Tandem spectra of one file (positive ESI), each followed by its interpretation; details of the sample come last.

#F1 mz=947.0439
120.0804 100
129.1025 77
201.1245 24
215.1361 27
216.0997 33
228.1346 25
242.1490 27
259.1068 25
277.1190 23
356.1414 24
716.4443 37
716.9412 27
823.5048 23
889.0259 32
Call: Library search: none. Formula: undetermined. By mass alone: 120.0804 C8H10N+. Often a marker: 120.0804 (phenylalanine immonium); isomers are possible. Elutes at 6.6 min.

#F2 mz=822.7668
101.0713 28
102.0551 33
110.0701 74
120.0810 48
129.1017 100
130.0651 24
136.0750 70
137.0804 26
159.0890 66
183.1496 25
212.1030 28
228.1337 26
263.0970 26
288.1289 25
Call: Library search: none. Formula: undetermined. By mass alone: 120.0810 C8H10N+, 102.0551 C4H8NO2+, 101.0713 C4H9N2O+. Often a marker: 120.0810 (phenylalanine immonium); isomers are possible. Elutes at 7.7 min.

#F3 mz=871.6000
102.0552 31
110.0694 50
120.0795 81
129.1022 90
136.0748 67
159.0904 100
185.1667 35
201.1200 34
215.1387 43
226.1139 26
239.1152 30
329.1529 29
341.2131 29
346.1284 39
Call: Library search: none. Formula: undetermined. By mass alone: 102.0552 C4H8NO2+. Elutes at 7.4 min.

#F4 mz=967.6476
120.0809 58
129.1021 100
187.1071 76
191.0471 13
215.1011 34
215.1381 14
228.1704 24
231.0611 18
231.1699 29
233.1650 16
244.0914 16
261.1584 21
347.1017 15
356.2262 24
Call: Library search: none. Formula: undetermined. By mass alone: 120.0809 C8H10N+. Often a marker: 120.0809 (phenylalanine immonium); isomers are possible. Elutes at 6.5 min.

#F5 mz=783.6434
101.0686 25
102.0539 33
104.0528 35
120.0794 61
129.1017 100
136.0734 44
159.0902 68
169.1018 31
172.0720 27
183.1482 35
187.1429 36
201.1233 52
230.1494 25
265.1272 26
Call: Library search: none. Formula: undetermined. By mass alone: 169.1018 C13H13+, 102.0539 C4H8NO2+. Elutes at 7.4 min.

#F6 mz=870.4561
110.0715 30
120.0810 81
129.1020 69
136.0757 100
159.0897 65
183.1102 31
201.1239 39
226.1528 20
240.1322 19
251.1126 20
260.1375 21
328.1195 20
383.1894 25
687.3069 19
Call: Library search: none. Formula: undetermined. By mass alone: 120.0810 C8H10N+. Often a marker: 120.0810 (phenylalanine immonium); isomers are possible. Elutes at 7.2 min.

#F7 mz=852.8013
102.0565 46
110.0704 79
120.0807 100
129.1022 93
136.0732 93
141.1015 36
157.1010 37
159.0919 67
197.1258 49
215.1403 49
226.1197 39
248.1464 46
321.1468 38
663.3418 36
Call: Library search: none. Formula: undetermined. By mass alone: 157.1010 C12H13+, 120.0807 C8H10N+. Often a marker: 120.0807 (phenylalanine immonium); isomers are possible. Elutes at 7.2 min.

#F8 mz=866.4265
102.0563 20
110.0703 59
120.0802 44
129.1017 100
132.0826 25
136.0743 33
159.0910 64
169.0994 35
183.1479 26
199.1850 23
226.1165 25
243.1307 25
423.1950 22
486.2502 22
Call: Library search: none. Formula: undetermined. By mass alone: 120.0802 C8H10N+. Often a marker: 120.0802 (phenylalanine immonium); isomers are possible. Elutes at 7.6 min.

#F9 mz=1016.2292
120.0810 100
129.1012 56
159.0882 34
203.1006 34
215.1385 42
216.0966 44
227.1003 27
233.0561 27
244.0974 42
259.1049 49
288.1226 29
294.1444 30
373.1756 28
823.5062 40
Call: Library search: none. Formula: undetermined. By mass alone: 120.0810 C8H10N+. Often a marker: 120.0810 (phenylalanine immonium); isomers are possible. Elutes at 6.7 min.

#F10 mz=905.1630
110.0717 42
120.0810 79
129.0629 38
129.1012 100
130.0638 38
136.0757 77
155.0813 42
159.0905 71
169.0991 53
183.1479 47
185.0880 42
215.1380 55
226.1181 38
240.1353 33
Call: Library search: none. Formula: undetermined. By mass alone: 120.0810 C8H10N+. Often a marker: 120.0810 (phenylalanine immonium); isomers are possible. Elutes at 7.2 min.

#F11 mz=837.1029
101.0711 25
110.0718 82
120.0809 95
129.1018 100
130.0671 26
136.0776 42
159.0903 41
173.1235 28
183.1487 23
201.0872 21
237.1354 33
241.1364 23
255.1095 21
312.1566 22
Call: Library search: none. Formula: undetermined. By mass alone: 120.0809 C8H10N+, 101.0711 C4H9N2O+. Often a marker: 120.0809 (phenylalanine immonium); isomers are possible. Elutes at 6.9 min.

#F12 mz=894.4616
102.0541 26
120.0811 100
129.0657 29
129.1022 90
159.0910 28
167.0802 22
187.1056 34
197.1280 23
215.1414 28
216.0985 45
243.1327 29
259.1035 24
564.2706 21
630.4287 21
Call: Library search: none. Formula: undetermined. By mass alone: 159.0910 C10H11N2+, 120.0811 C8H10N+, 102.0541 C4H8NO2+. Often a marker: 159.0910 (tryptophan immonium), 120.0811 (phenylalanine immonium); isomers are possible. Elutes at 6.7 min.

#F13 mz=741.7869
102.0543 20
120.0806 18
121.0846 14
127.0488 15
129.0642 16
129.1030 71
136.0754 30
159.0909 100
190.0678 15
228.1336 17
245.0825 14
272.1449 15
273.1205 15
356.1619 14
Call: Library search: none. Formula: undetermined. By mass alone: 129.1030 C6H13N2O+, 120.0806 C8H10N+, 102.0543 C4H8NO2+. Often a marker: 120.0806 (phenylalanine immonium); isomers are possible. Elutes at 6.3 min.

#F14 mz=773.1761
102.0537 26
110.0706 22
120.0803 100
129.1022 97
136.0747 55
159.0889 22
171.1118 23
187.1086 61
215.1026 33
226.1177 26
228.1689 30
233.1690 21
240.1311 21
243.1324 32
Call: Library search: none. Formula: undetermined. By mass alone: 120.0803 C8H10N+, 102.0537 C4H8NO2+. Often a marker: 120.0803 (phenylalanine immonium); isomers are possible. Elutes at 6.5 min.

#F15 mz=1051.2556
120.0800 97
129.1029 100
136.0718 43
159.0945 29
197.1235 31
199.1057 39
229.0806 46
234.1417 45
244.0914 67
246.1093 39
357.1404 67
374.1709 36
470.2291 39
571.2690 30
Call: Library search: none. Formula: undetermined. By mass alone: 129.1029 C6H13N2O+. Elutes at 6.8 min.

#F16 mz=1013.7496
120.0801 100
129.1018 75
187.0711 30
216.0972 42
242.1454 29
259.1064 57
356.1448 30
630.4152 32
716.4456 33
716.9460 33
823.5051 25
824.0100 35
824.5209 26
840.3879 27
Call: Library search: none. Formula: undetermined. Elutes at 6.7 min.

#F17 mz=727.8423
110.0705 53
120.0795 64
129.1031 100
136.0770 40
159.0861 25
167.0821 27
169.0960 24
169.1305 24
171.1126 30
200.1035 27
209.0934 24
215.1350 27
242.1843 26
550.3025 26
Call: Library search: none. Formula: undetermined. By mass alone: 129.1031 C6H13N2O+. Elutes at 6.9 min.

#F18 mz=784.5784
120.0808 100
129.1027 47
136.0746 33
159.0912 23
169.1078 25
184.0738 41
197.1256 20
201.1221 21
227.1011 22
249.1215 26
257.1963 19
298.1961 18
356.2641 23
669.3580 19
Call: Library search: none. Formula: undetermined. By mass alone: 129.1027 C6H13N2O+, 120.0808 C8H10N+. Often a marker: 120.0808 (phenylalanine immonium); isomers are possible. Elutes at 8.3 min.

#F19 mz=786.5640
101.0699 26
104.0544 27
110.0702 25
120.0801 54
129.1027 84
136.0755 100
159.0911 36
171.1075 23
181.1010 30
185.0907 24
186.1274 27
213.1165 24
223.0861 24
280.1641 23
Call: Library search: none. Formula: undetermined. By mass alone: 129.1027 C6H13N2O+, 101.0699 C4H9N2O+. Elutes at 7.2 min.

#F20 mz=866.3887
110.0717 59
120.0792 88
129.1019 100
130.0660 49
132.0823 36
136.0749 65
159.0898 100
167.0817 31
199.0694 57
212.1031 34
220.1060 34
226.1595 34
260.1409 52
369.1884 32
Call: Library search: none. Formula: undetermined. By mass alone: 130.0660 C9H8N+. Often a marker: 130.0660 (indole methylene); isomers are possible. Elutes at 6.4 min.

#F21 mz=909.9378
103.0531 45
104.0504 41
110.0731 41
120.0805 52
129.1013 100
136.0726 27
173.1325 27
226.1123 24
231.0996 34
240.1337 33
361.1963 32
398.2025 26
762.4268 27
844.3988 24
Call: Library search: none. Formula: undetermined. By mass alone: 173.1325 C13H17+, 120.0805 C8H10N+, 104.0504 C7H6N+. Often a marker: 120.0805 (phenylalanine immonium); isomers are possible. Elutes at 6.7 min.

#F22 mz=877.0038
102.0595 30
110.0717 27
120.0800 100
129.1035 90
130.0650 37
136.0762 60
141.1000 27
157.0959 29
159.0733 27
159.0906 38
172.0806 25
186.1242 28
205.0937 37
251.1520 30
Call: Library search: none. Formula: undetermined. By mass alone: 136.0762 C8H10NO+, 130.0650 C9H8N+. Often a marker: 136.0762 (tyrosine immonium), 130.0650 (indole methylene); isomers are possible. Elutes at 7.3 min.

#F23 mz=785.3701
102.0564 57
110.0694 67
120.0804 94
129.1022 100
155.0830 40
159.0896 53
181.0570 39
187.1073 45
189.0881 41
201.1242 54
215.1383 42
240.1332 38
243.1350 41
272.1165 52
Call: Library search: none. Formula: undetermined. By mass alone: 120.0804 C8H10N+. Often a marker: 120.0804 (phenylalanine immonium); isomers are possible. Elutes at 6.9 min.

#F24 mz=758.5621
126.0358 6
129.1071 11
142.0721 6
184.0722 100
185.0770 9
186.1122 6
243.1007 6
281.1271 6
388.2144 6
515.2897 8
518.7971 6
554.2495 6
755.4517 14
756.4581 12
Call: Assigned ions: 281.1271 C15H22O3P+, 243.1007 C15H15O3+, 186.1122 C9H16NO3+, 184.0722 C5H15NO4P+. Tentative composition C42H81NO8P+. (p = 0.52). Elutes at 10.1 min.

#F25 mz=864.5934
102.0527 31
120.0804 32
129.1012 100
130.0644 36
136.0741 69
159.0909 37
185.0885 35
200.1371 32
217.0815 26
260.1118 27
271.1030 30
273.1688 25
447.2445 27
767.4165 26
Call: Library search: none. Formula: undetermined. By mass alone: 159.0909 C10H11N2+, 130.0644 C9H8N+, 120.0804 C8H10N+. Often a marker: 159.0909 (tryptophan immonium), 130.0644 (indole methylene), 120.0804 (phenylalanine immonium); isomers are possible. Elutes at 6.8 min.

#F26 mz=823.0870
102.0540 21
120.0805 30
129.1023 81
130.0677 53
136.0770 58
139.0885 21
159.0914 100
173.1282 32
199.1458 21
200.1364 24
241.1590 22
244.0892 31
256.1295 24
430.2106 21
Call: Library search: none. Formula: undetermined. By mass alone: 120.0805 C8H10N+, 102.0540 C4H8NO2+. Often a marker: 120.0805 (phenylalanine immonium); isomers are possible. Elutes at 7.5 min.

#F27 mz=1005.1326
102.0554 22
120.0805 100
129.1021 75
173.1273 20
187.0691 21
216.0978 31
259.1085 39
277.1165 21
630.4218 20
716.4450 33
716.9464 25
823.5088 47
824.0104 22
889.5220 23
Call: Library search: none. Formula: undetermined. By mass alone: 120.0805 C8H10N+, 102.0554 C4H8NO2+. Often a marker: 120.0805 (phenylalanine immonium); isomers are possible. Elutes at 6.7 min.

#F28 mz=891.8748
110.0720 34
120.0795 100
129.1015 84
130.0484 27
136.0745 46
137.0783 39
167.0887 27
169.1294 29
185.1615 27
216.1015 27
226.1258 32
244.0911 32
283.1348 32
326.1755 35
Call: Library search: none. Formula: undetermined. Elutes at 7.0 min.

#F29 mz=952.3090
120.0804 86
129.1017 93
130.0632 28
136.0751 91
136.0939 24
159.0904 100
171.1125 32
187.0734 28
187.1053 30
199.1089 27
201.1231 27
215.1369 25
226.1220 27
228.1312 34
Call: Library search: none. Formula: undetermined. By mass alone: 120.0804 C8H10N+. Often a marker: 120.0804 (phenylalanine immonium); isomers are possible. Elutes at 7.2 min.

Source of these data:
Organism: Homo sapiens
Acquired on: maXis
Preparation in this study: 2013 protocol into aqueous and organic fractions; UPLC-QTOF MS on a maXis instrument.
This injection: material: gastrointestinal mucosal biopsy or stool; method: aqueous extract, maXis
Dataset: Human dataset
Keywords: Human, Gastrointestinal tract
